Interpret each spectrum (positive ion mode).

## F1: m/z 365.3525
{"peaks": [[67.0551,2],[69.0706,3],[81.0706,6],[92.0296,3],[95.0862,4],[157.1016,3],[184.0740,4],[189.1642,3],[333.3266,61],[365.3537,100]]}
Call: Ion C23H45N2O+, likely [M+H]+ of C23H44N2O; structure open. Retention time: 17.8 min.

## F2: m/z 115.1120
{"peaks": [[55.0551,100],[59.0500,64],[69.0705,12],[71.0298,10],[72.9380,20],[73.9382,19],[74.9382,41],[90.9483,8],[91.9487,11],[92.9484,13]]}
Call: Ion C7H15O+, likely [M+H]+ of C7H14O; structure open. Retention time: 17.9 min.
Fragment ions: 69.0705 = C5H9+; 59.0500 = C3H7O+; 55.0551 = C4H7+
Candidates for C7H14O [M+H]+, with the chance of each: 5-Methyl-2-hexanone, CC(=O)CCC(C)C: 0.20; Heptanal, CCCCCCC=O: 0.09; 4-methyl-2-hexanone, CCC(C)CC(C)=O: 0.06; 3-Heptanone, CCCCC(=O)CC: 0.05; 5-Methylhexan-3-one, CCC(=O)CC(C)C: 0.03; none of these: 0.57

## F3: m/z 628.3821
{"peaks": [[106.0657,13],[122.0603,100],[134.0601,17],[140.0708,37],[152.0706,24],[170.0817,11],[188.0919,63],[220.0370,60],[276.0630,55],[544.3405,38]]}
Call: Small ions: 170.0817 C8H12NO3+, 140.0708 C7H10NO2+, 134.0601 C8H8NO+, 122.0603 C7H8NO+, 106.0657 C7H8N+. Retention time: 18.1 min.

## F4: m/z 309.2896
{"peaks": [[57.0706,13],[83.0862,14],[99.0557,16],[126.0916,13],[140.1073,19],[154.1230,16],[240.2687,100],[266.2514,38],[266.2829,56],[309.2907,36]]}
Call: Small ions: 154.1230 C9H16NO+, 140.1073 C8H14NO+, 126.0916 C7H12NO+, 99.0557 C4H7N2O+, 83.0862 C6H11+, 57.0706 C4H9+. Retention time: 18.2 min.

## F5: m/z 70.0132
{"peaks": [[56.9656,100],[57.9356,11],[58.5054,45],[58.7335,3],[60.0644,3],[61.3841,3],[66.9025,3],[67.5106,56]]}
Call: Reads as inorganic or metal-containing ion. Retention time: 18.2 min.

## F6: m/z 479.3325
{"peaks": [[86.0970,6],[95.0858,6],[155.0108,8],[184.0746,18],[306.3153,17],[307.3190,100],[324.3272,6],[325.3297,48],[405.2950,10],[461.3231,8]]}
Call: Small ions: 95.0858 C7H11+, 86.0970 C5H12N+. Retention time: 18.2 min.

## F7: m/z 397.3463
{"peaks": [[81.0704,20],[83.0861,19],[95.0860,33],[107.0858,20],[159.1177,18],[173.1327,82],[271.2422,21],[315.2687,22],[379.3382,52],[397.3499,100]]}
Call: The ion is C28H45O+. Class: Steroids and steroid derivatives. This scan alone may not settle the call. Retention time: 18.3 min.
Fragment ions: 397.3499 = precursor; 379.3382 = C28H43+; 315.2687 = C22H35O+; 271.2422 = C20H31+; 173.1327 = C13H17+; 159.1177 = C12H15+; 107.0858 = C8H11+; 95.0860 = C7H11+; 83.0861 = C6H11+; 81.0704 = C6H9+

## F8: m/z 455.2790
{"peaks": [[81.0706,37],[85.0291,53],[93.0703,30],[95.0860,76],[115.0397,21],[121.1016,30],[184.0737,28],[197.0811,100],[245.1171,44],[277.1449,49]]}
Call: Small ions: 121.1016 C9H13+, 115.0397 C5H7O3+, 95.0860 C7H11+, 93.0703 C7H9+, 85.0291 C4H5O2+, 81.0706 C6H9+. Retention time: 18.4 min.

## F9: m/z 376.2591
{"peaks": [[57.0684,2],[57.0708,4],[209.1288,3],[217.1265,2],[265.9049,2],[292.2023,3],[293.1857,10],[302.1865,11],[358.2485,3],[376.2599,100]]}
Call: Tentative composition C21H34N3O3+. The call may need more than this one scan. Retention time: 18.4 min.
Fragment ions: 376.2599 = precursor; 302.1865 = C17H24N3O2+; 292.2023 = C16H26N3O2+; 209.1288 = C11H17N2O2+; 57.0708 = C4H9+
Candidates for C21H33N3O3 [M+H]+, with the chance of each: CC(C)(C)C(=O)Nc1cc(NC(=O)C(C)(C)C)cc(NC(=O)C(C)(C)C)c1: 0.27; N-[3,5-bis(2-methylbutanoylamino)phenyl]-2-methylbutanamide, CCC(C)C(=O)Nc1cc(NC(=O)C(C)CC)cc(NC(=O)C(C)CC)c1: 0.06; none of these: 0.67

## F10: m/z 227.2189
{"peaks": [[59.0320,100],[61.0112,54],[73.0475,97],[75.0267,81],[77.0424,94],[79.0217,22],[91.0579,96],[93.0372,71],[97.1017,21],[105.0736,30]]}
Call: Unassigned. Retention time: 18.6 min.

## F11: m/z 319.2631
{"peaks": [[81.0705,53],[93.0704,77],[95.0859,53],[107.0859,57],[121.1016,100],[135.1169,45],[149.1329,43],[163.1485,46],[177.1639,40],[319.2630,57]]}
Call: Tentatively the lipid FA 20:3;O methyl ester (C21H36O3, [M+H-H2O]+). Retention time: 18.6 min.
Fragment ions: 319.2630 = precursor; 177.1639 = C13H21+; 163.1485 = C12H19+; 149.1329 = C11H17+; 135.1169 = C10H15+; 121.1016 = C9H13+; 107.0859 = C8H11+; 95.0859 = C7H11+; 93.0704 = C7H9+; 81.0705 = C6H9+

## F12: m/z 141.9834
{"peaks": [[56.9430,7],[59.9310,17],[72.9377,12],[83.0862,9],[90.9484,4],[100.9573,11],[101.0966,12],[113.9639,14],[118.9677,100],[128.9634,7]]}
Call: Reads as inorganic or metal-containing ion. Retention time: 18.6 min.

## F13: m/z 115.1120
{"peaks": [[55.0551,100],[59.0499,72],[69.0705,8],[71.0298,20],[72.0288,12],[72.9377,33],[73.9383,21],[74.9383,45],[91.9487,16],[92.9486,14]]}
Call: Ion C7H15O+, likely [M+H]+ of C7H14O; structure open. Retention time: 18.6 min.
Fragment ions: 69.0705 = C5H9+; 59.0499 = C3H7O+; 55.0551 = C4H7+
Candidates for C7H14O [M+H]+, with the chance of each: 5-Methyl-2-hexanone, CC(=O)CCC(C)C: 0.20; Heptanal, CCCCCCC=O: 0.09; 4-methyl-2-hexanone, CCC(C)CC(C)=O: 0.06; 3-Heptanone, CCCCC(=O)CC: 0.05; 5-Methylhexan-3-one, CCC(=O)CC(C)C: 0.03; none of these: 0.57

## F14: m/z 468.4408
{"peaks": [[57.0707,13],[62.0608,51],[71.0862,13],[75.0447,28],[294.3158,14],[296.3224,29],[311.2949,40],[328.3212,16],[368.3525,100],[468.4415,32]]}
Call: The ion is C29H58NO3+. Class: Fatty Acyls. Retention time: 18.7 min.
Fragment ions: 468.4415 = precursor; 311.2949 = C20H39O2+; 294.3158 = C20H40N+; 75.0447 = C3H7O2+; 71.0862 = C5H11+; 62.0608 = C2H8NO+; 57.0707 = C4H9+

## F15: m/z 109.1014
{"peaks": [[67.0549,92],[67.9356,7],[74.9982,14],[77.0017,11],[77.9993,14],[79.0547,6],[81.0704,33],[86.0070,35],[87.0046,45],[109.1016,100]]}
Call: Tentative composition C8H13+. May be an in-source fragment. Retention time: 18.7 min.
Fragment ions: 109.1016 = precursor; 81.0704 = C6H9+; 79.0547 = C6H7+; 67.0549 = C5H7+

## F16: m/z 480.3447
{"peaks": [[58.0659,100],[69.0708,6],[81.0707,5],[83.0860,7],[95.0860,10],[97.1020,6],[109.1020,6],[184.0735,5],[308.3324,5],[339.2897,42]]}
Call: Probably CAR 19:0, C26H51NO4, as [M+K]+. Another ion of the same compound would help confirm this. Retention time: 18.8 min.
Fragment ions: 339.2897 = C21H39O3+; 308.3324 = C21H42N+; 184.0735 = C7H15KNO2+; 109.1020 = C8H13+; 97.1020 = C7H13+; 95.0860 = C7H11+; 83.0860 = C6H11+; 81.0707 = C6H9+; 69.0708 = C5H9+; 58.0659 = C3H8N+

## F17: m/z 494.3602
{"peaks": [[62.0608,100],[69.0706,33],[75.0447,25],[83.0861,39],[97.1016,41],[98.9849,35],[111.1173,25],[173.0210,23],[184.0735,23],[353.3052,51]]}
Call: Tentatively the lipid LPE O-20:1 (C25H52NO6P, [M+H]+). Retention time: 18.8 min.
Fragment ions: 184.0735 = C5H15NO4P+; 173.0210 = C3H10O6P+; 111.1173 = C8H15+; 98.9849 = H4O4P+; 97.1016 = C7H13+; 83.0861 = C6H11+; 75.0447 = C3H7O2+; 69.0706 = C5H9+; 62.0608 = C2H8NO+

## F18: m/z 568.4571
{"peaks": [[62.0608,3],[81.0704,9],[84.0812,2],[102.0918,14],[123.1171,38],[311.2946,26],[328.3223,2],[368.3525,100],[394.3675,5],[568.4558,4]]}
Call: Ion C33H62NO6+, likely [M+H]+ of C33H61NO6; structure open. Retention time: 18.8 min.

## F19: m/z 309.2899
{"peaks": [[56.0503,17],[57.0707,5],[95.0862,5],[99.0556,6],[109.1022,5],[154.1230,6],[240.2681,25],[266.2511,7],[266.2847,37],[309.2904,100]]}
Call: Tentative composition C19H37N2O+. Retention time: 19.0 min.
Fragment ions: 309.2904 = precursor; 266.2847 = C18H36N+; 154.1230 = C9H16NO+; 109.1022 = C8H13+; 99.0556 = C4H7N2O+; 95.0862 = C7H11+; 57.0707 = C4H9+; 56.0503 = C3H6N+

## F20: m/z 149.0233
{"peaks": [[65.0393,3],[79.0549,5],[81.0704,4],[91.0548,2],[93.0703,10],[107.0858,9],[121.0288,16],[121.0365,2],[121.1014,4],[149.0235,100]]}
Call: The ion is C8H5O3+. Retention time: 19.0 min.

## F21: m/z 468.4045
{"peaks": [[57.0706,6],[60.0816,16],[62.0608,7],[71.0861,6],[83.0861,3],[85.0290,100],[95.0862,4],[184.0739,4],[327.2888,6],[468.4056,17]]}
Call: Tentatively the lipid CAR 21:1 (C28H53NO4, [M+H]+). Retention time: 19.0 min.
Fragment ions: 468.4056 = precursor; 85.0290 = C4H5O2+; 71.0861 = C5H11+; 62.0608 = C2H8NO+; 60.0816 = C3H10N+; 57.0706 = C4H9+

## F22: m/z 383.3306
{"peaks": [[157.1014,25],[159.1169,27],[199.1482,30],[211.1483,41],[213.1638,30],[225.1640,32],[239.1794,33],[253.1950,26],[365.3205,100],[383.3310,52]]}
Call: The ion is C27H43O+. Class: Steroids and steroid derivatives. Retention time: 19.2 min.
Fragment ions: 383.3310 = precursor; 239.1794 = C18H23+; 225.1640 = C17H21+; 213.1638 = C16H21+; 211.1483 = C16H19+; 199.1482 = C15H19+; 159.1169 = C12H15+; 157.1014 = C12H13+
Candidates, with the chance of each: CC(C)CCCC(C)C1CC=C2C3=C(CCC21C)C1(C)CCC(O)CC1=CC3 as [M+H]+: 0.08; CC(C)CCCC(C)C1CCC2C3C(O)C=C4CC(O)CCC4(C)C3CC(O)C12C as [M+H-2H2O]+: 0.06; none of these: 0.86

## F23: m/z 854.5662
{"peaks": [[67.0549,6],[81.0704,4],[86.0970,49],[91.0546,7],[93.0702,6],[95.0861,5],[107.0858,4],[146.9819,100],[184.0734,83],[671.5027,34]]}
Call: Ion C48H82NNaO8P+, likely [M+Na]+ of C48H82NO8P; structure open. Class: Glycerophospholipids. This scan alone may not settle the call. Retention time: 19.3 min.
Fragment ions: 146.9819 = C2H5NaO4P+; 107.0858 = C8H11+; 95.0861 = C7H11+; 93.0702 = C7H9+; 91.0546 = C7H7+; 86.0970 = C5H12N+; 81.0704 = C6H9+; 67.0549 = C5H7+

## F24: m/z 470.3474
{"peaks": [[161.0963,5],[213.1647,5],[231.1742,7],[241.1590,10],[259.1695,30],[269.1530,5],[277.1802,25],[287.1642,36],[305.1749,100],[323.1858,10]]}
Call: Tentative composition C26H48NO6+. Much of the strong signal is not assigned to this ion. Retention time: 19.3 min.

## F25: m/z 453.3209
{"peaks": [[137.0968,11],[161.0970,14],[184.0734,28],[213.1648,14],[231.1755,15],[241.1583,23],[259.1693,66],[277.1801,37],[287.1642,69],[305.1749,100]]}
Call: Tentative composition C26H45O6+. Much of the strong signal is not assigned to this ion. Retention time: 19.4 min.

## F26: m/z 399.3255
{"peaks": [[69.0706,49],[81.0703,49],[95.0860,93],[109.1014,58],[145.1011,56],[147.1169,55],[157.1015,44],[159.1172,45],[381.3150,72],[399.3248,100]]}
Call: Small ions: 159.1172 C12H15+, 157.1015 C12H13+, 109.1014 C8H13+, 95.0860 C7H11+, 81.0703 C6H9+, 69.0706 C5H9+. Retention time: 19.4 min.

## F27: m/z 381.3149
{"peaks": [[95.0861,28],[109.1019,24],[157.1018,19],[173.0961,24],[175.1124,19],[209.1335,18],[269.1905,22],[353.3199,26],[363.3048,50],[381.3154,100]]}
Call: The ion is C27H41O+. Class: Steroids and steroid derivatives. Retention time: 19.4 min.
Fragment ions: 381.3154 = precursor; 269.1905 = C19H25O+; 209.1335 = C16H17+; 175.1124 = C12H15O+; 173.0961 = C12H13O+; 157.1018 = C12H13+; 109.1019 = C8H13+; 95.0861 = C7H11+
Candidates for C27H44O3 [M+H-2H2O]+, with the chance of each: CC(C)CCCC(C)C1CCC2C3CC(=O)C45OC4C(O)CCC5(C)C3CCC12C: 0.09; CC(C)CCCC(C)C1CCC2C3C4OC4C45OC4C(O)CCC5(C)C3CCC12C: 0.07; CC(C)CCCC(C)C1CCC2C3=CC(O)C4C(=O)C(C)(CCC4O)C3CCC21C: 0.06; CC(C)CCCC(C)C1CCC2C3C(=O)C4OC45CC(O)CCC5(C)C3CCC12C: 0.05; none of these: 0.73

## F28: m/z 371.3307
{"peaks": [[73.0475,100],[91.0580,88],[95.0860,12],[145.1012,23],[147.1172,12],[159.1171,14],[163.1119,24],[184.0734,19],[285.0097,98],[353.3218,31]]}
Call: Precursor loses H2O to 353.3218. Small ions: 159.1171 C12H15+, 147.1172 C11H15+, 95.0860 C7H11+. Retention time: 19.5 min.

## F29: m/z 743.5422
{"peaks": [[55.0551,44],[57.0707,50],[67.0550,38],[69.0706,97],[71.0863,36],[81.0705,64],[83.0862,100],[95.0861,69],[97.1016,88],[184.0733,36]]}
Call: Small ions: 97.1016 C7H13+, 95.0861 C7H11+, 83.0862 C6H11+, 81.0705 C6H9+, 71.0863 C5H11+, 69.0706 C5H9+, 67.0550 C5H7+. Ranked ion formulas (unconfirmed): C43H76NaO8+ (75% of fragment height). Retention time: 19.5 min.

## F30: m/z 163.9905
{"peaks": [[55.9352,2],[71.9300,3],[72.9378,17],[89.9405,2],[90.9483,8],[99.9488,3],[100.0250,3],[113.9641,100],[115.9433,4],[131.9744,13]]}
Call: Reads as inorganic or metal-containing ion. Retention time: 19.5 min.

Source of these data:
Species: Caenorhabditis elegans
Mass spectrometer: Q Exactive HF
Method: MS2 acquisition: top5
Material: worm body (endo-metabolome)
Genotype: glo-1 null mutant
Data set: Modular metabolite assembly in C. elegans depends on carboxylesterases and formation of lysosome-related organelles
Tags: metabolomics, C. elegans, carboxylesterase, biosynthesis, Lysosome related organelles, Gut granules
Accession: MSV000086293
